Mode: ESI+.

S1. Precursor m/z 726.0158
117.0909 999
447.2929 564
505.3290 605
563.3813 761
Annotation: Tentative composition C28H17NNaO21+. Much of the strong signal is not assigned to this ion. Eluted at 8.5 min.

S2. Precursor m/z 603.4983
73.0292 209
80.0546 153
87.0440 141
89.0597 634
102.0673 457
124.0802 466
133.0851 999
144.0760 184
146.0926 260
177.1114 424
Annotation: By mass alone: 89.0597 C4H9O2+, 87.0440 C4H7O2+, 73.0292 C3H5O2+. Often a marker: 89.0597 (polyethylene glycol unit); isomers are possible. Eluted at 4.9 min.

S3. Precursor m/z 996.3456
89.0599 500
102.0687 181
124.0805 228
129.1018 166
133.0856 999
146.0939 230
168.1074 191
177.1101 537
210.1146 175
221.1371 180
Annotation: By mass alone: 89.0599 C4H9O2+. Often a marker: 89.0599 (polyethylene glycol unit); isomers are possible. Eluted at 4.9 min.

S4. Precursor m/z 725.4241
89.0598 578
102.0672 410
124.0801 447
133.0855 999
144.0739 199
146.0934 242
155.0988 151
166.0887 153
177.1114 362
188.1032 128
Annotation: By mass alone: 89.0598 C4H9O2+. Often a marker: 89.0598 (polyethylene glycol unit); isomers are possible. Eluted at 4.9 min.

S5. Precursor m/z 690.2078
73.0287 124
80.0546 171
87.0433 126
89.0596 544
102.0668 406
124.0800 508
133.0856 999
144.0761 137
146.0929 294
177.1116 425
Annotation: By mass alone: 89.0596 C4H9O2+, 87.0433 C4H7O2+, 73.0287 C3H5O2+. Often a marker: 89.0596 (polyethylene glycol unit); isomers are possible. Eluted at 4.8 min.

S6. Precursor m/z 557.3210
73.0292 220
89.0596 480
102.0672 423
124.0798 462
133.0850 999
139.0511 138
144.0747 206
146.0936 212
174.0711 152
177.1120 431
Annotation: By mass alone: 89.0596 C4H9O2+, 73.0292 C3H5O2+. Often a marker: 89.0596 (polyethylene glycol unit); isomers are possible. Eluted at 5.0 min.

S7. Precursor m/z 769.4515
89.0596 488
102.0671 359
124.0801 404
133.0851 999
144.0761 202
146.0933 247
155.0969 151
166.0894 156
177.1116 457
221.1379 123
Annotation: By mass alone: 89.0596 C4H9O2+. Often a marker: 89.0596 (polyethylene glycol unit); isomers are possible. Eluted at 4.9 min.

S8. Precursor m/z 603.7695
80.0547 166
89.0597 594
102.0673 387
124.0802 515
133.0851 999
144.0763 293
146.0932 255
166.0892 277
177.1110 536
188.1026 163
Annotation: By mass alone: 89.0597 C4H9O2+. Often a marker: 89.0597 (polyethylene glycol unit); isomers are possible. Eluted at 4.9 min.

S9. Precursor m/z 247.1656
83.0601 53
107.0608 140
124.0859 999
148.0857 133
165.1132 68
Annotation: Tentative composition C12H19N6+. Confidence 0.74. Eluted at 11.5 min.
Peak formulas, by exact mass: 165.1132 C8H13N4+ (loss of C4H6N2); 148.0857 C8H10N3+ (loss of C4H9N3); 124.0859 C6H10N3+; 107.0608 C6H7N2+; 83.0601 C4H7N2+

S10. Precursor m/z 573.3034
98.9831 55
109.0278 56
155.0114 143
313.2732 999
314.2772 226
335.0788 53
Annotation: Probably LPI 16:0, C25H49O12P, as [M+H]+. Confidence 0.89. Eluted at 6.0 min.
Peak formulas, by exact mass: 313.2732 C19H37O3+; 109.0278 C6H5O2+; 98.9831 H4O4P+

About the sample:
Organism or sample type: Homo sapiens
Instrument: impact
Study design: Metabolomics of intestinal biopsies from people with inflammatory bowel disease (IBD), sampled at several time points. Runs include blanks, solvent tests, standard mixes and a pooled QC alongside the biopsy samples.
Material: intestinal biopsy
Clinical group: inflammatory bowel disease
